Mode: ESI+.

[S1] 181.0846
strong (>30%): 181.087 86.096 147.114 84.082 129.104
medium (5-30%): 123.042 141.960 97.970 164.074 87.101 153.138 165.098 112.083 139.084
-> Formula: undetermined. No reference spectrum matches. RT 112 s.

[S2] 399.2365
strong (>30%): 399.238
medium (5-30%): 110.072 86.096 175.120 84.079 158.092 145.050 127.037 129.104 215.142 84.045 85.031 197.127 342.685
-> [M+H]+ of C17H30N6O5; a weak lead is CC(C)CC(NC(=O)C1CCC(=O)N1)C(=O)NC(CCCN=C(N)N)C(=O)O or something close to it. A better scan would help confirm this. RT 117 s.
Chance of each structure for C17H30N6O5 [M+H]+: CC(C)CC(NC(=O)C1CCC(=O)N1)C(=O)NC(CCCN=C(N)N)C(=O)O 21%; Pyroglutamylisoleucylarginine, CCC(C)C(NC(=O)C1CCC(=O)N1)C(=O)NC(CCCN=C(N)N)C(=O)O 12%; not listed 67%

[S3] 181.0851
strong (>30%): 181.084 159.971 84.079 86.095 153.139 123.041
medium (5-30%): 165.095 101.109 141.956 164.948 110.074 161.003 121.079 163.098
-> Formula: undetermined. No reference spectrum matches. RT 114 s.

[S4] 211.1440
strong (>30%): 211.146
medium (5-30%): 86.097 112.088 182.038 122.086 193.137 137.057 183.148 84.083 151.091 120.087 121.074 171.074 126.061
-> Neutral losses: CO to 183.148. Small ions: 86.097 C5H12N+. Formula: undetermined. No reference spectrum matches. RT 112 s.

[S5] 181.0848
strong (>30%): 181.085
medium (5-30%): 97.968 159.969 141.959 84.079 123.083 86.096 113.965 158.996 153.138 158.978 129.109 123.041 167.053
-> Likely inorganic or metal-containing ion. A better scan would help confirm this. RT 112 s.

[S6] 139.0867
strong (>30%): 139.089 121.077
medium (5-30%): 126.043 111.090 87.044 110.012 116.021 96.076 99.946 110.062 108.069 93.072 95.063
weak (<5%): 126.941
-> Neutral losses: H2O to 121.077. Ranked ion formulas (unconfirmed): C7H11N2O+, score 0.62. Top candidate: [M+H]+ of C7H10N2O. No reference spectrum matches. RT 120 s.

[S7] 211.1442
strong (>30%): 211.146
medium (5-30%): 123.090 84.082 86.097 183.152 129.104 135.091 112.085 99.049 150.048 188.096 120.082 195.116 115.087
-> Tentative composition C11H19N2O2+. RT 113 s.

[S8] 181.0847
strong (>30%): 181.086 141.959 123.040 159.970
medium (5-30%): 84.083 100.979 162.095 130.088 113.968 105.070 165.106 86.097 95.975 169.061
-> Likely inorganic or metal-containing ion. A better scan would help confirm this. RT 113 s.

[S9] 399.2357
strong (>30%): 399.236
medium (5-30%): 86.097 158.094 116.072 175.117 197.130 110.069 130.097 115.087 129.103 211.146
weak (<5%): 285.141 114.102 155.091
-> [M+H]+ of C17H30N6O5; a weak lead is Pyroglutamylisoleucylarginine, CCC(C)C(NC(=O)C1CCC(=O)N1)C(=O)NC(CCCN=C(N)N)C(=O)O or something close to it. RT 120 s.

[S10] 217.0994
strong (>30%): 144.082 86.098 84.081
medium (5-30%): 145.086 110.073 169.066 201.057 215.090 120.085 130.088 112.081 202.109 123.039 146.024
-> Small ions: 144.082 C10H10N+, 84.081 C5H10N+. Formula: undetermined. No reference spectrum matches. RT 119 s.

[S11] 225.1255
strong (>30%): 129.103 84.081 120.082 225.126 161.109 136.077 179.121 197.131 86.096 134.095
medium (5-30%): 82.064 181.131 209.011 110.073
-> Neutral losses: CO to 197.131, CH2O2 + H2O to 161.109. Small ions: 136.077 C8H10NO+, 120.082 C8H10N+, 86.096 C5H12N+, 84.081 C5H10N+. Formula: undetermined. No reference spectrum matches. RT 116 s.

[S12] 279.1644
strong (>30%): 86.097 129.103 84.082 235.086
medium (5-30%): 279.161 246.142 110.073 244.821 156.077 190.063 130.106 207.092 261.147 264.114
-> Small ions: 86.097 C5H12N+, 84.082 C5H10N+. Formula: undetermined. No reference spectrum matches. RT 117 s.

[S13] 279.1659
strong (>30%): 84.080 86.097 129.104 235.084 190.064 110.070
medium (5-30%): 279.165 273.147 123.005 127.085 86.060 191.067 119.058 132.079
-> Small ions: 86.097 C5H12N+, 86.060 C4H8NO+, 84.080 C5H10N+. Formula: undetermined. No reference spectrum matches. RT 115 s.

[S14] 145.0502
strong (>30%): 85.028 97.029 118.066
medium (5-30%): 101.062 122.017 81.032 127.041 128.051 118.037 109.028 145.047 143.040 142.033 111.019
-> Neutral losses: 2 H2O to 109.028, C2H4O2 to 85.028. Composition C6H9O4+; not identified further. A better scan would help confirm this. RT 112 s.

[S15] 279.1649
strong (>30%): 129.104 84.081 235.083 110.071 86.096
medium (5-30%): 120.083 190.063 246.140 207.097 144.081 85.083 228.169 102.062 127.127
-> Small ions: 144.081 C10H10N+, 86.096 C5H12N+, 84.081 C5H10N+. Formula: undetermined. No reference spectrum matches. RT 116 s.

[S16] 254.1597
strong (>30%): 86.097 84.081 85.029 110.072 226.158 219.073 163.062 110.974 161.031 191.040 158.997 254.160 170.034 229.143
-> Tentative composition C10H24NO6+. This ion alone may not settle the call. Much of the strong signal is not assigned to this ion. RT 116 s.

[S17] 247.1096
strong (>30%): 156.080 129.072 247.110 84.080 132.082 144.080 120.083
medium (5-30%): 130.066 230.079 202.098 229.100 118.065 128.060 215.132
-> Neutral losses: H2O to 229.100. Composition C13H15N2O3+; not identified further. A better scan would help confirm this. RT 113 s.

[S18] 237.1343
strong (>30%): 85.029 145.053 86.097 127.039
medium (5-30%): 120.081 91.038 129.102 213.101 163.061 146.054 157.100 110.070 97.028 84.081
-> Small ions: 120.081 C8H10N+, 91.038 C3H7O3+, 86.097 C5H12N+, 84.081 C5H10N+. Ranked ion formulas (unconfirmed): C11H17N4O2+, score 0.22. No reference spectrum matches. RT 118 s.

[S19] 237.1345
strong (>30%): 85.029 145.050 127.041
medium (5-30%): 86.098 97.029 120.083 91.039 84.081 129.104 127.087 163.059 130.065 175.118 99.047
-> Small ions: 130.065 C9H8N+, 127.087 C6H11N2O+, 91.039 C3H7O3+, 84.081 C5H10N+. Formula: undetermined. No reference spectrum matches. RT 119 s.

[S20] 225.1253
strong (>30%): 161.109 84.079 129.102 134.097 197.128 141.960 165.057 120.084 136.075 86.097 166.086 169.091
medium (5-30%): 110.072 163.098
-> Neutral losses: CH2O2 + H2O to 161.109. Small ions: 134.097 C9H12N+, 86.097 C5H12N+. Formula: undetermined. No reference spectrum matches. RT 113 s.

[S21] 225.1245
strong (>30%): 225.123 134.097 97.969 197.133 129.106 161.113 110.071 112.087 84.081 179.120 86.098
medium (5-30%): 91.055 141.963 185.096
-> Neutral losses: CH2O2 to 179.120. Tentative composition C11H17N2O3+. RT 118 s.

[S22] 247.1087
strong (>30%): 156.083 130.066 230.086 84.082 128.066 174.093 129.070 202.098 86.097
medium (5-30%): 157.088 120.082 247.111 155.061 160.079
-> Tentative composition C13H15N2O3+. RT 115 s.

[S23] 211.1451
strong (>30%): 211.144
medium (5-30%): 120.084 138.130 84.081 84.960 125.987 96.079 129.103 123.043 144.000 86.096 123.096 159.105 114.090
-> Tentative composition C11H19N2O2+. RT 114 s.

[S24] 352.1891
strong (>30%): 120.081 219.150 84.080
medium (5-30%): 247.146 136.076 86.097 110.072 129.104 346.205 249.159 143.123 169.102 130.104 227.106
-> Likely formula C17H25N3O5 ([M+H]+, ion C17H26N3O5+). A better scan would help confirm this. RT 118 s.
Chance of each structure for C17H25N3O5 [M+H]+: Phe-Val-Ser, CC(C)C(NC(=O)C(N)Cc1ccccc1)C(=O)NC(CO)C(=O)O 16%; Phe-Ser-Val, CC(C)C(NC(=O)C(CO)NC(=O)C(N)Cc1ccccc1)C(=O)O 9%; Val-Phe-Ser, CC(C)C(N)C(=O)NC(Cc1ccccc1)C(=O)NC(CO)C(=O)O 3%; not listed 72%

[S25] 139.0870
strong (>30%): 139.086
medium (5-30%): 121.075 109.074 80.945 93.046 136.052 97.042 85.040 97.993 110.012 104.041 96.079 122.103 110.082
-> Tentative composition C7H11N2O+. RT 119 s.

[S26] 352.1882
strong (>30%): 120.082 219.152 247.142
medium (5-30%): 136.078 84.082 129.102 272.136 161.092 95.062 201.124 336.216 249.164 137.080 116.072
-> Likely formula C17H25N3O5 ([M+H]+, ion C17H26N3O5+). A better scan would help confirm this. RT 117 s.
Chance of each structure for C17H25N3O5 [M+H]+: Phe-Val-Ser, CC(C)C(NC(=O)C(N)Cc1ccccc1)C(=O)NC(CO)C(=O)O 24%; Val-Phe-Ser, CC(C)C(N)C(=O)NC(Cc1ccccc1)C(=O)NC(CO)C(=O)O 8%; Phe-Ser-Val, CC(C)C(NC(=O)C(CO)NC(=O)C(N)Cc1ccccc1)C(=O)O 3%; not listed 65%

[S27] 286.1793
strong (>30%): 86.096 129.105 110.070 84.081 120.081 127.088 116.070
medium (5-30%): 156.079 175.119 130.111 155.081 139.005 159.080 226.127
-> Small ions: 120.081 C8H10N+, 86.096 C5H12N+, 84.081 C5H10N+. Formula: undetermined. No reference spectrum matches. RT 116 s.

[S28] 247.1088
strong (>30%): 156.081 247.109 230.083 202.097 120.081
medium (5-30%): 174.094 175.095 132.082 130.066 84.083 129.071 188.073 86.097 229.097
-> Neutral losses: NH3 to 230.083, H2O to 229.097. Tentative composition C13H15N2O3+. RT 114 s.

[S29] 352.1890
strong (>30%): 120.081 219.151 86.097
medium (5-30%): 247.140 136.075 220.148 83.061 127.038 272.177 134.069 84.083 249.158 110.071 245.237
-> Likely formula C17H25N3O5 ([M+H]+, ion C17H26N3O5+). A better scan would help confirm this. RT 118 s.
Chance of each structure for C17H25N3O5 [M+H]+: Phe-Val-Ser, CC(C)C(NC(=O)C(N)Cc1ccccc1)C(=O)NC(CO)C(=O)O 24%; Val-Phe-Ser, CC(C)C(N)C(=O)NC(Cc1ccccc1)C(=O)NC(CO)C(=O)O 8%; Phe-Ser-Val, CC(C)C(NC(=O)C(CO)NC(=O)C(N)Cc1ccccc1)C(=O)O 3%; not listed 65%

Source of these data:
Source: Eggerthella lenta
Acquired on: maXis
Preparation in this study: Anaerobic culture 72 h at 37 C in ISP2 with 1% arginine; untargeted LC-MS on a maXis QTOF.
Run details: setting: anaerobic, 37 C; strain: MR1n12; method: maXis; time: 72 h; medium: ISP2 with 1% arginine
Study: UCSF E lenta cultures of 30 isolates
Tags: culture
MassIVE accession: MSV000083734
